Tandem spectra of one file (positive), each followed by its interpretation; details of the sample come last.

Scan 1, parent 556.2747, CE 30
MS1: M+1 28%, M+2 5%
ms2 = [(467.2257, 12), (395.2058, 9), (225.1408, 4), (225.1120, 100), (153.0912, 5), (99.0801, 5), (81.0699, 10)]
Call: Likely formula C27H38O11 ([M+NH4]+, ion C27H42NO11+). RT 1.3 min.
Peak assignments: m/z 81.0699 C6H9+; m/z 99.0801 C6H11O+; m/z 153.0912 C9H13O2+; m/z 225.1120 C12H17O4+; m/z 395.2058 C21H31O7+ (C6H11NO4 lost); m/z 467.2257 C24H35O9+ (C3H7NO2 lost)
Structure candidates for C27H38O11 [M+NH4]+, most likely first: C=CC(=O)OCC(CC)(COCCC(=O)OCC(CC)(COC(=O)C=C)COC(=O)C=C)COC(=O)C=C (0.46); C=CC(=O)OCCC(=O)OCC(CC)(COCC(CC)(COC(=O)C=C)COC(=O)C=C)COC(=O)C=C (in silico) (0.04); something else (0.50)

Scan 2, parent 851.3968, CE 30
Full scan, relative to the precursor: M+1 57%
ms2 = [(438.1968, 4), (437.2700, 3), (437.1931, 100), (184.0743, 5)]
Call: Best ion formula, uncertain: C48H60NaO12+. RT 1.3 min.
Peak assignments: m/z 437.1931 C24H30NaO6+

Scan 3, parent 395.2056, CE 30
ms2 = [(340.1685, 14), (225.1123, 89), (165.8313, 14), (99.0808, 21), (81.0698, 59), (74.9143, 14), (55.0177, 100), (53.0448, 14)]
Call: Best ion formula, uncertain: C21H31O7+. The spectrum may be mixed. RT 1.3 min.
Peak assignments: m/z 55.0177 C3H3O+; m/z 81.0698 C6H9+; m/z 99.0808 C6H11O+; m/z 225.1123 C12H17O4+ (C9H14O3 lost)

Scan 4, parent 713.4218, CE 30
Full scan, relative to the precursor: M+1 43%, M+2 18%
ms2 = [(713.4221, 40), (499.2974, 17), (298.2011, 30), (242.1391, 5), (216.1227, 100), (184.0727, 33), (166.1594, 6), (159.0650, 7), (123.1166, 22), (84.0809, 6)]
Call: By mass alone: 159.0650 C7H11O4+, 123.1166 C9H15+, 84.0809 C5H10N+. No formula scored well. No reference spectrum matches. RT 1.3 min.

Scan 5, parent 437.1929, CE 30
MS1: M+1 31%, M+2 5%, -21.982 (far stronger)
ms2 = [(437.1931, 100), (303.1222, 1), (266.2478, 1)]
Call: Best ion formula, uncertain: C24H30NaO6+. This scan alone may not settle the call. RT 1.3 min.
Peak assignments: m/z 303.1222 C17H19O5+ (C7H11NaO lost); m/z 437.1931 C24H30NaO6+ precursor

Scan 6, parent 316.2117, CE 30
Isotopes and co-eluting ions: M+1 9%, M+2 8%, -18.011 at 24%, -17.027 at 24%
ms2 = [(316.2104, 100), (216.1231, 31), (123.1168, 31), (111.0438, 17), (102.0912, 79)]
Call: Likely formula C16H29NO5 ([M+H]+, ion C16H30NO5+). RT 1.3 min.
Peak assignments: m/z 102.0912 C5H12NO+; m/z 111.0438 C6H7O2+; m/z 123.1168 C9H15+ (C7H15NO5 lost); m/z 216.1231 C10H18NO4+ (C6H12O lost); m/z 316.2104 C16H30NO5+ precursor
Structure candidates for C16H29NO5 [M+H]+, most likely first: COC(=O)CCC(=O)OCCN1C(C)(C)CC(O)CC1(C)C (0.45); something else (0.55)

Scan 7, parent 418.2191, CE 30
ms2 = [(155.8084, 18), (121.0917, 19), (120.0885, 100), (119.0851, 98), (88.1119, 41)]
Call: By mass alone: 119.0851 C9H11+, 88.1119 C5H14N+. No formula scored well. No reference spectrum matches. The spectrum may be mixed. RT 1.3 min.

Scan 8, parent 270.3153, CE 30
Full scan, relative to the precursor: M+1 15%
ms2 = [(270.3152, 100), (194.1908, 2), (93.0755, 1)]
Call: Best ion formula, uncertain: C18H40N+. This scan alone may not settle the call. RT 1.3 min.

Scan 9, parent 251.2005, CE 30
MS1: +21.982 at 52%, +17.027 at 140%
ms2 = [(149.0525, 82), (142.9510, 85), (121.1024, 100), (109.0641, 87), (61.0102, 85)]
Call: Composition C16H27O2+; not identified further. This scan alone may not settle the call. Much of the strong signal is not assigned to this ion. RT 1.3 min.

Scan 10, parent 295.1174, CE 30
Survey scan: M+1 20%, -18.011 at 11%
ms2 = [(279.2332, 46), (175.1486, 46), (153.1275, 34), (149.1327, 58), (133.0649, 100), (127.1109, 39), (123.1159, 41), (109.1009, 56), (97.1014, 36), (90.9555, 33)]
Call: Composition C15H19O6+; not identified further. This scan alone may not settle the call. RT 1.3 min.
Peak assignments: m/z 97.1014 C7H13+ (C8H6O6 lost); m/z 109.1009 C8H13+ (C7H6O6 lost); m/z 123.1159 C9H15+ (C6H4O6 lost); m/z 127.1109 C8H15O+ (C7H4O5 lost); m/z 133.0649 C9H9O+ (C6H10O5 lost); m/z 149.1327 C11H17+ (C4H2O6 lost)

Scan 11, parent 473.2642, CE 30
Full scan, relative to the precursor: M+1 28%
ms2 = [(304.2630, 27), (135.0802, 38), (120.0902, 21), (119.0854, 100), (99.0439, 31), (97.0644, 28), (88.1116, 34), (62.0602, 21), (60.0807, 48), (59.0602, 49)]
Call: Best ion formula, uncertain: C26H37N2O6+. This ion alone may not settle the call. RT 1.3 min.
Peak assignments: m/z 59.0602 C2H7N2+; m/z 60.0807 C3H10N+; m/z 62.0602 C2H8NO+; m/z 88.1116 C5H14N+; m/z 97.0644 C6H9O+; m/z 99.0439 C5H7O2+; m/z 119.0854 C9H11+; m/z 135.0802 C9H11O+; m/z 304.2630 C20H34NO+ (C6H3NO5 lost)

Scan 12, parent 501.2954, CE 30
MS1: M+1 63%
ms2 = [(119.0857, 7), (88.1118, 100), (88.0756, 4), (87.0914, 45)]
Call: Formula candidates: C28H41N2O6+ 0.79. Assuming C28H41N2O6+: main product ions: 119.0857 C9H11+, 88.1118 C5H14N+, 87.0914 C4H11N2+. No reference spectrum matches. RT 1.3 min.

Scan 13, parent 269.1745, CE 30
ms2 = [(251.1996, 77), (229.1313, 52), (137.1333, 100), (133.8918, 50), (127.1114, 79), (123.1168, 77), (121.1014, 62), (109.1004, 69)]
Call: Composition C15H25O4+; not identified further. This scan alone may not settle the call. The spectrum may be mixed. RT 1.3 min.
Peak assignments: m/z 109.1004 C8H13+ (C7H12O4 lost); m/z 121.1014 C9H13+ (C6H12O4 lost); m/z 123.1168 C9H15+ (C6H10O4 lost); m/z 127.1114 C8H15O+ (C7H10O3 lost)

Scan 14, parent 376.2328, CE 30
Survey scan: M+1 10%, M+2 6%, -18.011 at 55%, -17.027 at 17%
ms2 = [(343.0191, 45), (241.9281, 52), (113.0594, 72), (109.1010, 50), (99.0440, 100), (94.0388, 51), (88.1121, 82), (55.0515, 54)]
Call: Best ion formula, uncertain: C18H34NO7+. This scan alone may not settle the call. RT 1.3 min.
Peak assignments: m/z 88.1121 C5H14N+; m/z 99.0440 C5H7O2+; m/z 109.1010 C8H13+; m/z 113.0594 C6H9O2+

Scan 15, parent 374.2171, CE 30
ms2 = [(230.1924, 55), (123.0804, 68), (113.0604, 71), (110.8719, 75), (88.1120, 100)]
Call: Best ion formula, uncertain: C18H32NO7+. This scan alone may not settle the call. The spectrum may be mixed. RT 1.3 min.
Peak assignments: m/z 88.1120 C5H14N+; m/z 113.0604 C6H9O2+; m/z 123.0804 C8H11O+

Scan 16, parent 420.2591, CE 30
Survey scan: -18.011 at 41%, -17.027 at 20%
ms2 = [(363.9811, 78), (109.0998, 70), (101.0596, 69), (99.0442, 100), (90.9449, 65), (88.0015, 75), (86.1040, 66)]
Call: Best ion formula, uncertain: C20H38NO8+. This scan alone may not settle the call. RT 1.3 min.

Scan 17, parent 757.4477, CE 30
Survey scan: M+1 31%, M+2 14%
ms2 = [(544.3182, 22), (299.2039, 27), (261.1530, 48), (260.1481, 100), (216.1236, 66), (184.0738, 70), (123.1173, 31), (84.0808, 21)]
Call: By mass alone: 84.0808 C5H10N+. Often a marker: 84.0808 (lysine or pipecolate immonium); isomers are possible. No formula scored well. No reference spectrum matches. RT 1.3 min.

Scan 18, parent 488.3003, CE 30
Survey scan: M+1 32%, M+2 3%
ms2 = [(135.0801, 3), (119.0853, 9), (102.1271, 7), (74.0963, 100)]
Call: Best ion formula, uncertain: C28H42NO6+. This scan alone may not settle the call. RT 1.3 min.
Peak assignments: m/z 74.0963 C4H12N+; m/z 102.1271 C6H16N+; m/z 119.0853 C9H11+

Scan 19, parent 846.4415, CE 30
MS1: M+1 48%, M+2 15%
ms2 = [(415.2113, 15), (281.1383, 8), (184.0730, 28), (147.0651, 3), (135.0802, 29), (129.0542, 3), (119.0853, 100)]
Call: Best ion formula, uncertain: C48H64NO12+. This ion alone may not settle the call. RT 1.3 min.
Peak assignments: m/z 119.0853 C9H11+; m/z 135.0802 C9H11O+; m/z 184.0730 C9H12O4+•; m/z 281.1383 C15H21O5+; m/z 415.2113 C24H31O6+

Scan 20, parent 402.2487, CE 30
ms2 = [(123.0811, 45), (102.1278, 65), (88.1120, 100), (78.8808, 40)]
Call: Best ion formula, uncertain: C20H36NO7+. This ion alone may not settle the call. RT 1.3 min.
Peak assignments: m/z 88.1120 C5H14N+; m/z 102.1278 C6H16N+; m/z 123.0811 C8H11O+

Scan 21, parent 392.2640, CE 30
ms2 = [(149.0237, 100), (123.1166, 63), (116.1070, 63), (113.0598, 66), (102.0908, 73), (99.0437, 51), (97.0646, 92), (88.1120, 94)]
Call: Best ion formula, uncertain: C19H38NO7+. The spectrum may be mixed. RT 1.3 min.
Peak assignments: m/z 88.1120 C5H14N+; m/z 97.0646 C6H9O+; m/z 99.0437 C5H7O2+; m/z 102.0908 C5H12NO+; m/z 113.0598 C6H9O2+; m/z 116.1070 C6H14NO+; m/z 123.1166 C9H15+; m/z 149.0237 C8H5O3+

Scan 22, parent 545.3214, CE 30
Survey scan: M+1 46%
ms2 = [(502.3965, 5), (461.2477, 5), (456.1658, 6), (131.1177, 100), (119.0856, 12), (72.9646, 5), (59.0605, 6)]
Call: By mass alone: 131.1177 C6H15N2O+, 119.0856 C9H11+, 59.0605 C2H7N2+. Formula candidates: C30H45N2O7+ 0.44. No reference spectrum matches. RT 1.3 min.

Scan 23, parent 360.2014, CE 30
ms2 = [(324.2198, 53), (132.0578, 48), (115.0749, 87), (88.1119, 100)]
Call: Best ion formula, uncertain: C17H30NO7+. This scan alone may not settle the call. The spectrum may be mixed. RT 1.3 min.
Peak assignments: m/z 88.1119 C5H14N+; m/z 115.0749 C6H11O2+

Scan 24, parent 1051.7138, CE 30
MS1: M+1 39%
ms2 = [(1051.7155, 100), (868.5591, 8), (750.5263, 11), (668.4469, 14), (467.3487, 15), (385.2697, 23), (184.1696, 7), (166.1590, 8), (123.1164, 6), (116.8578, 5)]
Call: By mass alone: 166.1590 C11H20N+, 123.1164 C9H15+. No formula scored well. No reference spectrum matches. RT 1.3 min.

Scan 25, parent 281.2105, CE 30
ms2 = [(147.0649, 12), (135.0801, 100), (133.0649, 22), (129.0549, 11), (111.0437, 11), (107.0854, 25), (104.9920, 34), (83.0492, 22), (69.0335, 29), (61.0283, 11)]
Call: Best ion formula, uncertain: C17H29O3+. The spectrum may be mixed. RT 1.3 min.
Peak assignments: m/z 61.0283 C2H5O2+; m/z 69.0335 C4H5O+; m/z 83.0492 C5H7O+ (C12H22O2 lost); m/z 107.0854 C8H11+ (C9H18O3 lost); m/z 111.0437 C6H7O2+ (C11H22O lost); m/z 129.0549 C6H9O3+ (C11H20 lost); m/z 133.0649 C9H9O+ (C8H20O2 lost); m/z 135.0801 C9H11O+ (C8H18O2 lost)

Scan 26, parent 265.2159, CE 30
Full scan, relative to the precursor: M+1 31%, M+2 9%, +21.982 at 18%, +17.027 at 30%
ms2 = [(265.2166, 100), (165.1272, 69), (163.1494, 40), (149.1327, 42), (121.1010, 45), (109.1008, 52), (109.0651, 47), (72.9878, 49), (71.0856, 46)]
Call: Best ion formula, uncertain: C17H29O2+. RT 1.3 min.
Peak assignments: m/z 71.0856 C5H11+ (C12H18O2 lost); m/z 109.0651 C7H9O+ (C10H20O lost); m/z 109.1008 C8H13+ (C9H16O2 lost); m/z 121.1010 C9H13+ (C8H16O2 lost); m/z 149.1327 C11H17+ (C6H12O2 lost); m/z 165.1272 C11H17O+ (C6H12O lost); m/z 265.2166 C17H29O2+ precursor
Structure candidates for C17H28O2 [M+H]+, most likely first: 3,7,11-Trimethyl-2,6,10-dodecatrienyl acetate, CC(=O)OCC=C(C)CCC=C(C)CCC=C(C)C (0.46); something else (0.54)

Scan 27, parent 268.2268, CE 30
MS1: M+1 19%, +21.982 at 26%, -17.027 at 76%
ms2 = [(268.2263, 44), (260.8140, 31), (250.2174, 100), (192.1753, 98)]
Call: Composition C16H30NO2+; not identified further. This scan alone may not settle the call. RT 1.3 min.

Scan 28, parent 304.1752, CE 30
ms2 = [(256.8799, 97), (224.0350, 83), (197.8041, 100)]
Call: Best ion formula, uncertain: C14H26NO6+. This scan alone may not settle the call. Much of the strong signal is not assigned to this ion. RT 1.3 min.

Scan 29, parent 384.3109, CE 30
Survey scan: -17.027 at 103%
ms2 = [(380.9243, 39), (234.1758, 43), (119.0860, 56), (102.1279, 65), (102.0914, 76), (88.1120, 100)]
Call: Best ion formula, uncertain: C22H42NO4+. This scan alone may not settle the call. RT 1.3 min.
Peak assignments: m/z 88.1120 C5H14N+; m/z 102.0914 C5H12NO+; m/z 102.1279 C6H16N+; m/z 119.0860 C9H11+

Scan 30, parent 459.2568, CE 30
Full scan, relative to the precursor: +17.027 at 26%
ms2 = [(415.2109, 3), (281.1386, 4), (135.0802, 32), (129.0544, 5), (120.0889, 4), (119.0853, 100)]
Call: By mass alone: 135.0802 C9H11O+, 129.0544 C6H9O3+, 119.0853 C9H11+. No formula scored well. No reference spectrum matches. RT 1.3 min.

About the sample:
Source: Caenorhabditis elegans
Mass spectrometer: Thermo Orbitrap ID-X Tribrid
Study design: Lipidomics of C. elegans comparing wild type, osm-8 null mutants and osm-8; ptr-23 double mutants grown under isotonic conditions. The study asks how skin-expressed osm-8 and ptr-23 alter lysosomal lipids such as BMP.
Run details: material: whole worms (day 1 adults); method: positive mode lipidomics, C18; medium: NGM plates with OP50, 51 mM NaCl; time: day 1 adult; genotype: wild type
Data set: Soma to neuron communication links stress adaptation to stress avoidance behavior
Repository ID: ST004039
